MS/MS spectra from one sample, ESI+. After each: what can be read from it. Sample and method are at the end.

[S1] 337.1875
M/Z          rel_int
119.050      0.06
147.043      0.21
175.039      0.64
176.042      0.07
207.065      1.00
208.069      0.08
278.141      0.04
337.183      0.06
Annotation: Tentatively Sinapoylagmatine, COc1cc(C=CC(=O)NCCCCN=C(N)N)cc(OC)c1O (C16H24N4O4, [M+H]+). Class: Cinnamic acids and derivatives. RT = 3.3 min.
Possible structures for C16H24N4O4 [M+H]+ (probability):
- Sinapoylagmatine, COc1cc(C=CC(=O)NCCCCN=C(N)N)cc(OC)c1O 0.66
- not listed 0.34
Fragment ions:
- 119.050 = C8H7O+
- 147.043 = C9H7O2+
- 175.039 = C10H7O3+
- 207.065 = C11H11O4+
- 337.183 = C16H25N4O4+ precursor

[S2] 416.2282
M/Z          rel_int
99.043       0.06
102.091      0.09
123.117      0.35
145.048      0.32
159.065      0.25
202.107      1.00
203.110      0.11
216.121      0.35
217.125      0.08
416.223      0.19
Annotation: Ion C20H34NO8+, likely [M+H]+ of C20H33NO8; structure open. A better scan would help confirm this. RT = 3.4 min.
Fragment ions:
- 99.043 = C5H7O2+
- 102.091 = C5H12NO+
- 123.117 = C9H15+
- 159.065 = C7H11O4+
- 202.107 = C9H16NO4+
- 416.223 = C20H34NO8+ precursor

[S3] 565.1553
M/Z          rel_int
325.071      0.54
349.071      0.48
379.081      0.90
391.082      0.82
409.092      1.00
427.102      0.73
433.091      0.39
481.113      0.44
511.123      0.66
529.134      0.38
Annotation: Ion formula C26H29O14+; adduct and structure open. RT = 3.5 min

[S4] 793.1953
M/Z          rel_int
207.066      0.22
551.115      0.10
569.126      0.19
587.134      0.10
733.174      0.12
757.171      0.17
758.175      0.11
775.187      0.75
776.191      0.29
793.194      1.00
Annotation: Ion formula C37H38NaO18+; adduct and structure open. RT = 3.9 min

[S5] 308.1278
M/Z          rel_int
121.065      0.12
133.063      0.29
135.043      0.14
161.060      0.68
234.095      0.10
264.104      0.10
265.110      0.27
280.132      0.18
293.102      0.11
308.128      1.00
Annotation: Ion formula probably C19H18NO3+. RT = 7.0 min.
Fragment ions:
- 121.065 = C8H9O+
- 161.060 = C10H9O2+
- 265.110 = C17H15NO2+•
- 280.132 = C18H18NO2+ (CO lost)
- 308.128 = C19H18NO3+ precursor

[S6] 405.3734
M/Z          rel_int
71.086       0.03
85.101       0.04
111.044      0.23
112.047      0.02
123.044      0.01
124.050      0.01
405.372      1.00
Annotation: [M+H]+ of C27H48O2; probably 5-henicosylbenzene-1,3-diol, CCCCCCCCCCCCCCCCCCCCCc1cc(O)cc(O)c1 or a near isomer. Class: Phenols. RT = 10.6 min.
Possible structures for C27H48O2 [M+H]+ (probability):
- 5-henicosylbenzene-1,3-diol, CCCCCCCCCCCCCCCCCCCCCc1cc(O)cc(O)c1 0.71
- not listed 0.29
Fragment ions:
- 71.086 = C5H11+
- 85.101 = C6H13+
- 111.044 = C6H7O2+
- 123.044 = C7H7O2+
- 405.372 = C27H49O2+ precursor

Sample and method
Source given for the study: food metagenome
Mass spectrometer: maXis
Run details: extract: ethanol-water (19:1); material: durum wheat; food source: plant; method: C18 reverse phase UHPLC, maXis Impact HD, ESI positive, LC-MS/MS
Title: GFOP - Food - Italy - Italy plate1
Accession: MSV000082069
